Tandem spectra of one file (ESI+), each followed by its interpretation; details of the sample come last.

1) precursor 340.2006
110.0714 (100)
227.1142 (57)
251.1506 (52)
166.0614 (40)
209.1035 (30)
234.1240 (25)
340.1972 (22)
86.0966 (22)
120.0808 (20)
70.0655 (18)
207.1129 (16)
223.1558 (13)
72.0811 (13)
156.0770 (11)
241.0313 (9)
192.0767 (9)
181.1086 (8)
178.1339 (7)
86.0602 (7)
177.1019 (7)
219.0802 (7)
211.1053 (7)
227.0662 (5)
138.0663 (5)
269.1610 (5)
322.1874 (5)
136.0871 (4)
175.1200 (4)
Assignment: Small ions: 156.0770 C6H10N3O2+, 138.0663 C6H8N3O+, 120.0808 C8H10N+, 110.0714 C5H8N3+, 86.0966 C5H12N+, 86.0602 C4H8NO+, 72.0811 C4H10N+, 70.0655 C4H8N+. No formula scored well. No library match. RT = 43 s

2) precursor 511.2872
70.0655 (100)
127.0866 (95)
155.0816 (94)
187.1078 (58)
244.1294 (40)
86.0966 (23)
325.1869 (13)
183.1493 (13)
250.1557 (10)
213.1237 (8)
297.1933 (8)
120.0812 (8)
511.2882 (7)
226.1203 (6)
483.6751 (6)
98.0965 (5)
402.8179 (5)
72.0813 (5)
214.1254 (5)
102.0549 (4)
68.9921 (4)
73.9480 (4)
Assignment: Fragments: 244.1294 C10H18N3O4+, 187.1078 C8H15N2O3+, 155.0816 C7H11N2O2+, 127.0866 C6H11N2O+, 86.0966 C5H12N+, 70.0655 C4H8N+. Tentative composition C23H39N6O7+. Confidence 0.58. RT = 134 s.
Possible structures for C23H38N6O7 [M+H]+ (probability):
  CC(C)CC(NC(=O)C1CCCN1C(=O)CN)C(=O)NCC(=O)N1CCCC1C(=O)NC(C)C(=O)O (in silico), p=0.10
  other, p=0.90

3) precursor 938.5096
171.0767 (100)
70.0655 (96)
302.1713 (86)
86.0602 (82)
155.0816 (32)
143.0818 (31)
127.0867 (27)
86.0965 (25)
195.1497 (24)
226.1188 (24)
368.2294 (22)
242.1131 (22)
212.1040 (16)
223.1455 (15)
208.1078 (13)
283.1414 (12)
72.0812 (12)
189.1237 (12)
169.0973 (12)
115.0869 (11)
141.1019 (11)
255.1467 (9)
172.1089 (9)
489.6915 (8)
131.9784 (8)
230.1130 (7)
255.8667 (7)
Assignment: Small ions: 171.0767 C7H11N2O3+, 155.0816 C7H11N2O2+, 143.0818 C6H11N2O2+, 127.0867 C6H11N2O+, 86.0965 C5H12N+, 86.0602 C4H8NO+, 72.0812 C4H10N+, 70.0655 C4H8N+. No formula scored well. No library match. RT = 287 s

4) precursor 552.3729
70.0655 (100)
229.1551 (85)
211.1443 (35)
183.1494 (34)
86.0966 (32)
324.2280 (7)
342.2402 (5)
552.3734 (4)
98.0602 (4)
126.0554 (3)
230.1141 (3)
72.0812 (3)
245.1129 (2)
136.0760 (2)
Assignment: Small ions: 86.0966 C5H12N+, 70.0655 C4H8N+. No formula scored well. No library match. RT = 350 s

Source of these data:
Organism: Bacteroides thetaiotaomicron
Instrument: Q Exactive
Preparation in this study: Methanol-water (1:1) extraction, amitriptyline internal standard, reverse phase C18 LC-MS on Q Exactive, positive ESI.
Time: 12 h
Treatment: IQ
Dose: 100 uL
Method: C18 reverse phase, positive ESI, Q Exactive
Medium: diluted BHI
Extract: methanol-water (1:1)
Setting: anaerobic
Strain: VPI-5482
Material: culture supernatant
Title: Bacteroides thetaiotaomicron
Accession: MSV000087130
